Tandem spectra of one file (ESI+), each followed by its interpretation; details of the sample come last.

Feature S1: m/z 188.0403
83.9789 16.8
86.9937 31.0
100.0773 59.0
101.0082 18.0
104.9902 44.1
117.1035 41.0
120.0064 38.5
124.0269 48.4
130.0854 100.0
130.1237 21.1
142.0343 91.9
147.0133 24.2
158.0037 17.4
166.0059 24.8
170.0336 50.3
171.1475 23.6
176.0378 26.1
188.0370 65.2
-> Mass differences fit CH2O2 to 142.0343. No formula scored well. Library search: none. tR 0.3 min.

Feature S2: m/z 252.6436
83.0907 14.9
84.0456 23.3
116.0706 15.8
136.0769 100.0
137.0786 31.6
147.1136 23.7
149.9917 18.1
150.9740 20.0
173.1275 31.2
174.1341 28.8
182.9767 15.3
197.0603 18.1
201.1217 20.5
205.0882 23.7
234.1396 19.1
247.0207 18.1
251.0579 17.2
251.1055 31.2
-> No formula scored well. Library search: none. tR 0.7 min.

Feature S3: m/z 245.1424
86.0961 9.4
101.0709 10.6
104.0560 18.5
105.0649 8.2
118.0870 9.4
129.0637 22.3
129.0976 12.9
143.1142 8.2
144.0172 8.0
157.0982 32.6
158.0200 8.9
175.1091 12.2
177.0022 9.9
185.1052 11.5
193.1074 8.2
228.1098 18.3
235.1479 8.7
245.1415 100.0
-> Small ions: 101.0709 C4H9N2O+, 86.0961 C5H12N+. Commonly read as 86.0961 (leucine or isoleucine immonium), though other structures fit. No formula scored well. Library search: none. tR 0.7 min.

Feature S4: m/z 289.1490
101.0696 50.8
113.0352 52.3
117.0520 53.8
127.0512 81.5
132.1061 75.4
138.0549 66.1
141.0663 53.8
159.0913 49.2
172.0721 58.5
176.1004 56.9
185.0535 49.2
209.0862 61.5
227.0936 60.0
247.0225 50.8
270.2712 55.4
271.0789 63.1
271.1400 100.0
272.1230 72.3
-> Ion formula probably C11H21N4O5+. A better scan would help confirm this. tR 0.7 min.

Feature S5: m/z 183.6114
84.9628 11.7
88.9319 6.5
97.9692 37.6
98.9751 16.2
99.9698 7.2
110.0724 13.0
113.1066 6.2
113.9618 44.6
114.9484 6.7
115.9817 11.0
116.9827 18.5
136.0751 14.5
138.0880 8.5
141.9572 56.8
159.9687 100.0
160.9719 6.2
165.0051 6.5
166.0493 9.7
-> Reads as inorganic or metal-containing ion. tR 0.9 min.

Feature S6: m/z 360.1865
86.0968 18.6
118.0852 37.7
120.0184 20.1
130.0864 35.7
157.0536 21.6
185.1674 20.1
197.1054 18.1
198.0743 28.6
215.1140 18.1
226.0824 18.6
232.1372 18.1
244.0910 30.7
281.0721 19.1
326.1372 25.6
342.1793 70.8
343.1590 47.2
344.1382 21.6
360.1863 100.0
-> Mass differences fit NH3 to 343.1590. Small ions: 130.0864 C6H12NO2+, 86.0968 C5H12N+. Commonly read as 86.0968 (leucine or isoleucine immonium), though other structures fit. No formula scored well. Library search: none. tR 1.0 min.

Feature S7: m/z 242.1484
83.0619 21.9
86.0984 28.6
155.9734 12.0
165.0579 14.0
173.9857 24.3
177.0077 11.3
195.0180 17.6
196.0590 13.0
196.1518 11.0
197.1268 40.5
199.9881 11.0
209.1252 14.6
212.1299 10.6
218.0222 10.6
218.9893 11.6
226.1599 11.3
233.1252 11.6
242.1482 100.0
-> Mass differences fit CH3NO to 197.1268. No formula scored well. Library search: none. tR 1.4 min.

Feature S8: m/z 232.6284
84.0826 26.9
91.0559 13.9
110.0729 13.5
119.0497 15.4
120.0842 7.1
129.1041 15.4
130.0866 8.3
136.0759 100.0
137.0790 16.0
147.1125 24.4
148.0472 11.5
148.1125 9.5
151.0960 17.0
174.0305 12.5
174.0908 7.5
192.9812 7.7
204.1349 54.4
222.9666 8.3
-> No formula scored well. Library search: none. tR 1.6 min.

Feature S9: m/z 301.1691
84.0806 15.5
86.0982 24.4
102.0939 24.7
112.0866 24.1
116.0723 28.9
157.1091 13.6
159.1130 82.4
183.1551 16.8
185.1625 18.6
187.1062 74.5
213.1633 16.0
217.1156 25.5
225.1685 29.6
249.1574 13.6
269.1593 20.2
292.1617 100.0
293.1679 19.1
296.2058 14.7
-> Small ions: 159.1130 C7H15N2O2+, 112.0866 C5H10N3+, 84.0806 C5H10N+. Commonly read as 84.0806 (lysine or pipecolate immonium), though other structures fit. No formula scored well. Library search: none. tR 1.9 min.

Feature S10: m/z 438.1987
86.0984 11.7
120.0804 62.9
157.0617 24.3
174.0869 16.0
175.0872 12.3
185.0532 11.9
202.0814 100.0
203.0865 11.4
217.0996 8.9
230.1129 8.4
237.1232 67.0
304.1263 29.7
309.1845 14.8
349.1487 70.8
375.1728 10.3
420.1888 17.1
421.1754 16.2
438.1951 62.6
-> Mass differences fit H2O to 420.1888. Small ions: 174.0869 C6H12N3O3+, 120.0804 C8H10N+. Commonly read as 120.0804 (phenylalanine immonium), though other structures fit. No formula scored well. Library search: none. tR 2.0 min.

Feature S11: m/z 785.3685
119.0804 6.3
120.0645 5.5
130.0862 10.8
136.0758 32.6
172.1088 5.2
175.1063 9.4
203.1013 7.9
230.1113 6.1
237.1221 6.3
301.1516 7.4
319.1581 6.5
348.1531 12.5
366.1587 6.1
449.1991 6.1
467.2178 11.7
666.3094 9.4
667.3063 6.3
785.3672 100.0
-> Small ions: 136.0758 C8H10NO+, 130.0862 C6H12NO2+. Commonly read as 136.0758 (tyrosine immonium), though other structures fit. No formula scored well. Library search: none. tR 2.0 min.

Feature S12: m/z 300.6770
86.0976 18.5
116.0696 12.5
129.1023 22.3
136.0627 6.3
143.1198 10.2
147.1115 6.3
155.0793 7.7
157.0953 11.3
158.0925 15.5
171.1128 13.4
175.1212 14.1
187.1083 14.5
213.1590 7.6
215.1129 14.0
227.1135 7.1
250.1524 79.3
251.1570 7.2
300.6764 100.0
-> No formula scored well. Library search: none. tR 2.0 min.

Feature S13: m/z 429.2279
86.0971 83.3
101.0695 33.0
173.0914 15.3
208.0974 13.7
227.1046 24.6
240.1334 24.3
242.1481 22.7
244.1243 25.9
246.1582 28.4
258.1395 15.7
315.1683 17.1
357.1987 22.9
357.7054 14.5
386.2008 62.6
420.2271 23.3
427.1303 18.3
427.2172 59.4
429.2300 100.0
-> Small ions: 173.0914 C7H13N2O3+, 86.0971 C5H12N+. Commonly read as 86.0971 (leucine or isoleucine immonium), though other structures fit. No formula scored well. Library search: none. tR 2.0 min.

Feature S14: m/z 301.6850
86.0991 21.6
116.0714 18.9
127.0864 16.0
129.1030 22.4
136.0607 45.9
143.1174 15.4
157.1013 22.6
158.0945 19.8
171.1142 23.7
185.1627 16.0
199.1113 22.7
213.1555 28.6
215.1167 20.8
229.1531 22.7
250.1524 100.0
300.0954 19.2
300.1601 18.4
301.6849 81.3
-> No formula scored well. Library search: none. tR 2.0 min.

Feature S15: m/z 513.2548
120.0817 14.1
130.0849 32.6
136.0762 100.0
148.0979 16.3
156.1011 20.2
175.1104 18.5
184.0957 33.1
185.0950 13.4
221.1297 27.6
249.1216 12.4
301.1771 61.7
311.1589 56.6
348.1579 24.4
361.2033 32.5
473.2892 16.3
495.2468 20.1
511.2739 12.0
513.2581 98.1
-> Small ions: 136.0762 C8H10NO+. Commonly read as 136.0762 (tyrosine immonium), though other structures fit. Tentative formulas, best first: C23H37N4O9+ (76% of fragment height). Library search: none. tR 2.4 min.

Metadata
Organism or sample type: Mus musculus
Acquired on: maXis
Sample: extract: ethanol-water (9:1); genotype: Iga knockout; strain: C57Bl/6; time: 6 months; antibiotics: none; method: reverse phase C18, ESI positive, maXis Impact HD; treatment: high-fat diet; health: NASH, obesity, no IgA; material: feces
Project: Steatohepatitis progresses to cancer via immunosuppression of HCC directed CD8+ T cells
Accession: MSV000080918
